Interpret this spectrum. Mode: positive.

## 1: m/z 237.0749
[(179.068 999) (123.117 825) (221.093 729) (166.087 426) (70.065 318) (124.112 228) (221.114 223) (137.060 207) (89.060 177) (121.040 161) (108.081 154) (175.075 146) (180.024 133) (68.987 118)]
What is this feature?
Small ions: 89.060 C4H9O2+, 70.065 C4H8N+. Commonly read as 89.060 (polyethylene glycol unit), 70.065 (proline immonium), though other structures fit. No confident formula. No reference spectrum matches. tR 31 s.

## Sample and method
Source: Homo sapiens
MS platform: Q Exactive
Study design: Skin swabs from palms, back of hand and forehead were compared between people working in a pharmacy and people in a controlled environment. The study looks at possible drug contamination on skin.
Material: skin swab
Data set: Pharm vs Control Skin study
Keywords: Skin, Metabolomics, Drugs
